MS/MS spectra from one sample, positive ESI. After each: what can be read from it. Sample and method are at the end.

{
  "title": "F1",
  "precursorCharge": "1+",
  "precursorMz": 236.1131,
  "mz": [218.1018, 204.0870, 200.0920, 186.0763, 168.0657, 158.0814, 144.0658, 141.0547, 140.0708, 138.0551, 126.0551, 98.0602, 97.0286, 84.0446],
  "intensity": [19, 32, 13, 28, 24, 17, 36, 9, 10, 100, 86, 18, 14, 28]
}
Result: Likely Methyl 2-acetamido-2-deoxy-glucopyranoside, COC1OC(CO)C(O)C(O)C1NC(C)=O or a close isomer (C9H17NO6, [M+H]+). Estimated probability 0.78. Retention 0.9 min.

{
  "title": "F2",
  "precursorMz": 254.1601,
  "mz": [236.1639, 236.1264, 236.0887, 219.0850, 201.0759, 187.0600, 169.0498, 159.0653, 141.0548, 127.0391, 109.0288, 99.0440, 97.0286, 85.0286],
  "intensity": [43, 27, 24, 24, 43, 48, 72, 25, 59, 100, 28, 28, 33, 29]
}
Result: Ion formula probably C10H24NO6+. The call may need more than this one scan. Estimated probability 0.72. Retention 0.9 min.
Chance of each structure for C10H20O6 [M+NH4]+: 16% O=CCOCCOCCOCCOCCO; 6% OCCOCCOCCOCC1OCCO1 (in silico); 78% not listed

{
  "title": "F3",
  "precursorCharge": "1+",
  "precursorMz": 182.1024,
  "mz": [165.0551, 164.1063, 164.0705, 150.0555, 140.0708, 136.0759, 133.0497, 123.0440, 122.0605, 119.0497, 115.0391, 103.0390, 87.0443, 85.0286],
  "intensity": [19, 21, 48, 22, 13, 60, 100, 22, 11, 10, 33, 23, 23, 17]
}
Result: Likely formula C6H12O5 ([M+NH4]+, ion C6H16NO5+). Retention 1.0 min.

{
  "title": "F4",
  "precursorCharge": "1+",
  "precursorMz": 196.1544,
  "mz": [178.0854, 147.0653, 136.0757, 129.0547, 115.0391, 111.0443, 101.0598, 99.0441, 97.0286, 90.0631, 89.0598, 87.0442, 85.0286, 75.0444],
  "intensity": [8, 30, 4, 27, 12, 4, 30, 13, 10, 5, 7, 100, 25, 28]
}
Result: Likely formula C8H18O4 ([M+NH4]+, ion C8H22NO4+). Estimated probability 0.85. Retention 1.0 min.

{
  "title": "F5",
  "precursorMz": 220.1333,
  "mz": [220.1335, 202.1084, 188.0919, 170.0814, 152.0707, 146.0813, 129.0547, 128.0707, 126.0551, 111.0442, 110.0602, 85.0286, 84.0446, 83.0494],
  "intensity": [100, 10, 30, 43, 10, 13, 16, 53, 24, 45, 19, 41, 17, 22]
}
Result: Likely formula C13H17NO2 ([M+H]+, ion C13H18NO2+). Estimated probability 0.78. Retention 1.0 min.

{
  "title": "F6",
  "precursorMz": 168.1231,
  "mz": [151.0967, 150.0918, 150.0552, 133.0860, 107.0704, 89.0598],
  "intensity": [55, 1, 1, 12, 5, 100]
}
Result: [M+NH4]+ of C6H14O4, probably Triethylene glycol, OCCOCCOCCO. Likely class: Organooxygen compounds. Estimated probability 0.81. Retention 1.0 min.
Chance of each structure for C6H14O4 [M+NH4]+: 81% Triethylene glycol, OCCOCCOCCO; 19% not listed

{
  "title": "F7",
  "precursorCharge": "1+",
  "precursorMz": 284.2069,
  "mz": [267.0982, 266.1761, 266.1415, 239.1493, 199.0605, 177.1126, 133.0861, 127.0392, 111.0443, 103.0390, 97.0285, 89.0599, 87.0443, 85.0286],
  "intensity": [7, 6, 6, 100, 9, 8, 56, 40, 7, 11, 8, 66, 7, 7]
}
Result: Likely formula C12H26O6 ([M+NH4]+, ion C12H30NO6+). Estimated probability 0.90. Retention 1.1 min.

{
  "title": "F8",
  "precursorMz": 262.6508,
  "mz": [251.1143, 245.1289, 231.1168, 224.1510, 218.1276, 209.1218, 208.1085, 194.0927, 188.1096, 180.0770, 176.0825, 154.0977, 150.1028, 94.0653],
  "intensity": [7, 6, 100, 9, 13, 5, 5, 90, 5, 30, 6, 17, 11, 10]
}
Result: Not annotated. Retention 1.1 min.

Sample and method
Source given for the study: Ocean Environmental Samples
Mass spectrometer: Q Exactive
Run details: method: Q Exactive LC-MS
Title: 220420 PlumesBlooms EnvMetabOrbi
